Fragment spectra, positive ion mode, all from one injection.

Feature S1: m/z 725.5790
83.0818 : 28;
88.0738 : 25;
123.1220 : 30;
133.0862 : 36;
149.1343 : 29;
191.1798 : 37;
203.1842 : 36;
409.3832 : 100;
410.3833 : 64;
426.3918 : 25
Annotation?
Small ions: 88.0738 C4H10NO+. RT = 18.5 min

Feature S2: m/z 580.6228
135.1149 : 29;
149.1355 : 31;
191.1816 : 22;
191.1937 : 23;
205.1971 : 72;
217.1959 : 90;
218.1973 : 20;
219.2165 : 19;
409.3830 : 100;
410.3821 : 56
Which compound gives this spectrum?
Not annotated. RT = 19.1 min

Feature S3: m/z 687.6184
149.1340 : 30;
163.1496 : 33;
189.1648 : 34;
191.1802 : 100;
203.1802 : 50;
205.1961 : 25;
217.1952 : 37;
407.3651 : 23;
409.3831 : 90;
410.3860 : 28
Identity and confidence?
Small ions: 163.1496 C12H19+, 149.1340 C11H17+. RT = 19.1 min

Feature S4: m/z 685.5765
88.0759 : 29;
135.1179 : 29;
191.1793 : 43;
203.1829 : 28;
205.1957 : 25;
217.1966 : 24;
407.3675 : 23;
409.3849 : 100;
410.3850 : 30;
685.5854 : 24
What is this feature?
Tentative composition C44H77O5+. RT = 19.2 min.
Annotated peaks: 409.3849 = C30H49+; 407.3675 = C30H47+; 217.1966 = C16H25+; 205.1957 = C15H25+; 191.1793 = C14H23+; 135.1179 = C10H15+
Structure candidates for C44H76O5 [M+H]+, most likely first: 14% Iristectorene B, CCCCCCCCCCCCCC(=O)OCCCC1C(=C(C)C=O)CCC(C)(O)C1(C)CCC=C(C)C(O)CC=C(C)CCC=C(C)C; 86% not listed

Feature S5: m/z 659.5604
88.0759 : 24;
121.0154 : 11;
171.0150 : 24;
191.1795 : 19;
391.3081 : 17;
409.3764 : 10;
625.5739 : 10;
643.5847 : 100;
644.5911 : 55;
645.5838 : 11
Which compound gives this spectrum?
Tentative composition C40H76NaO5+. Another ion of the same compound would help confirm this. Some main peaks are unassigned, so the spectrum may be mixed. RT = 19.4 min

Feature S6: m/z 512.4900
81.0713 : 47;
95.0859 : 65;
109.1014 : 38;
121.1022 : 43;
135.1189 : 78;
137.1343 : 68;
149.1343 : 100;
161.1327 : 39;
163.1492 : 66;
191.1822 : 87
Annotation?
Likely formula C35H58O ([M+NH4]+, ion C35H62NO+). RT = 19.5 min.
Annotated peaks: 163.1492 = C12H19+; 161.1327 = C12H17+; 121.1022 = C9H13+; 109.1014 = C8H13+; 95.0859 = C7H11+; 81.0713 = C6H9+

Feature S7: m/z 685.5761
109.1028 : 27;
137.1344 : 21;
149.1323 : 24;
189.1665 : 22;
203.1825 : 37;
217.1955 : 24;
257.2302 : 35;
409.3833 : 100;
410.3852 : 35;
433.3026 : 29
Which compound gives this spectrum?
Tentative composition C44H77O5+. RT = 19.6 min.
Annotated peaks: 409.3833 = C30H49+; 217.1955 = C16H25+; 149.1323 = C11H17+; 109.1028 = C8H13+
Structure candidates for C44H76O5 [M+H]+, most likely first: 15% Iristectorene B, CCCCCCCCCCCCCC(=O)OCCCC1C(=C(C)C=O)CCC(C)(O)C1(C)CCC=C(C)C(O)CC=C(C)CCC=C(C)C; 85% not listed

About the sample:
Organism: Euphorbia amygdaloides
Mass spectrometer: Maxis II q-TOF
Preparation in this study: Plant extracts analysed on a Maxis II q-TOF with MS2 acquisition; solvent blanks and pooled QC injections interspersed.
Material: stem
Data set: Various plant parts
Accession: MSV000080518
